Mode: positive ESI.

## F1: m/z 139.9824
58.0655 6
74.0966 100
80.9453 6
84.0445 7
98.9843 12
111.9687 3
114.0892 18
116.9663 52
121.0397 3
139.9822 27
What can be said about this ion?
Likely inorganic or metal-containing ion. RT 6.5 min.

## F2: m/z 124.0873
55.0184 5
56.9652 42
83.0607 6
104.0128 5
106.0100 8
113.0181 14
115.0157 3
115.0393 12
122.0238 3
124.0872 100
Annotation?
Ion formula probably C6H10N3+. Another ion of the same compound would help confirm this. RT 6.5 min.

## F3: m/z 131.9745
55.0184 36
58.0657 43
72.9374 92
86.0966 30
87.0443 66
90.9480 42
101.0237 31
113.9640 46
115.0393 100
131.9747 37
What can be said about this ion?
Neutral losses: H2O to 113.9640. No formula scored well. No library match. RT 6.5 min.

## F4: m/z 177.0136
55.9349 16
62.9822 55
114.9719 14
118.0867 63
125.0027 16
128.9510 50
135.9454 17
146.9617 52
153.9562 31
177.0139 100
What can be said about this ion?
Likely inorganic or metal-containing ion. RT 6.5 min.

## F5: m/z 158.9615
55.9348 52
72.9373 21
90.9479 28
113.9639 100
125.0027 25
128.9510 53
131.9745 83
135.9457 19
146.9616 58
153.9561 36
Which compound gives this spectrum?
Likely inorganic or metal-containing ion. RT 6.5 min.

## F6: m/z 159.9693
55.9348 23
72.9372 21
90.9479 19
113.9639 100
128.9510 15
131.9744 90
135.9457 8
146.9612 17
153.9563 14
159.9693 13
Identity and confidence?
Likely inorganic or metal-containing ion. RT 6.5 min.

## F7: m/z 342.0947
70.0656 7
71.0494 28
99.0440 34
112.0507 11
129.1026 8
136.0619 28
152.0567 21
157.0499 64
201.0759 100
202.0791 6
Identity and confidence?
Neutral losses: C2H8NO4P to 201.0759. No formula scored well. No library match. RT 6.5 min.

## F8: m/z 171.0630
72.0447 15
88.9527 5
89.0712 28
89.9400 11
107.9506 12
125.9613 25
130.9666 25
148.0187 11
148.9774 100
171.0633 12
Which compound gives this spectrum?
Ion formula probably C6H12NaO4+. This spectrum alone may not be enough to confirm it. Much of the strong signal is not assigned to this ion. RT 6.6 min.

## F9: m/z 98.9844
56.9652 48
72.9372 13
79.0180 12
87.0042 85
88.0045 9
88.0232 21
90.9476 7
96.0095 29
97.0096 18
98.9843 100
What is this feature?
Ion formula probably C2H4KO2+. Much of the strong signal is not assigned to this ion. RT 6.6 min.

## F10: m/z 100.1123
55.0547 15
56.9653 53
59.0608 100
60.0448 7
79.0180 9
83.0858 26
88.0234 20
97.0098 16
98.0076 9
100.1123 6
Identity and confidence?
Composition C6H14N+; not identified further. Much of the strong signal is not assigned to this ion. RT 6.6 min.

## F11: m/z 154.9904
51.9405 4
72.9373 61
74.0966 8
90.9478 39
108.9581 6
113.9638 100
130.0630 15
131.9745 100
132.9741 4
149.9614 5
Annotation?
Likely inorganic or metal-containing ion. RT 6.6 min.

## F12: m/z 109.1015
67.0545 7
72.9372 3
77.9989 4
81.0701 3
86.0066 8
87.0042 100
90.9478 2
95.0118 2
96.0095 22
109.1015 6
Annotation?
Ion formula probably C8H13+. This spectrum alone may not be enough to confirm it. Much of the strong signal is not assigned to this ion. RT 6.6 min.

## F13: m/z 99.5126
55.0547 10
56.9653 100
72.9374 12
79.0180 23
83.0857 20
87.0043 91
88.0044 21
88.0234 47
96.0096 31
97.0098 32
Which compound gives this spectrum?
No formula scored well. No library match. RT 6.7 min.

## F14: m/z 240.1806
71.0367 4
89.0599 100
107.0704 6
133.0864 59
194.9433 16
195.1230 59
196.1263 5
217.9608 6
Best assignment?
Ion C10H26NO5+, likely [M+NH4]+ of C10H22O5; structure open. Likely class: Organooxygen compounds. RT 6.7 min.
Annotated peaks: m/z 195.1230 C8H19O5+ (loss of C2H7N) | m/z 107.0704 C4H11O3+ | m/z 89.0599 C4H9O2+
Candidates for C10H22O5 [M+NH4]+, with the chance of each: 3,6,9,12-Tetraoxatetradecan-1-ol, CCOCCOCCOCCOCCO: 48% | something else: 52%

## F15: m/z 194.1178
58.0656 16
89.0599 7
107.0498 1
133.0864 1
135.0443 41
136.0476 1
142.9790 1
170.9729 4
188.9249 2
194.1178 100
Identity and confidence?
[M]+ of C11H16NO2; best candidate, uncertain: (4-carboxyphenyl)methyl-trimethylazanium, C[N+](C)(C)Cc1ccc(C(=O)O)cc1. RT 6.7 min.
Annotated peaks: m/z 194.1178 precursor | m/z 135.0443 C8H7O2+ (loss of C3H9N) | m/z 58.0656 C3H8N+
Candidates for C11H16NO2 [M]+, with the chance of each: (4-carboxyphenyl)methyl-trimethylazanium, C[N+](C)(C)Cc1ccc(C(=O)O)cc1: 56% | (3-carboxyphenyl)methyl-trimethylazanium, C[N+](C)(C)Cc1cccc(C(=O)O)c1: 6% | something else: 38%

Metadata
Run type: pooled QC
Method: positive mode, data-dependent MS2, Q Exactive
Data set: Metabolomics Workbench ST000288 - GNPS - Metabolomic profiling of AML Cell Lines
Tags: Metabolomics Workbench, ST000288, In vitro study
Repository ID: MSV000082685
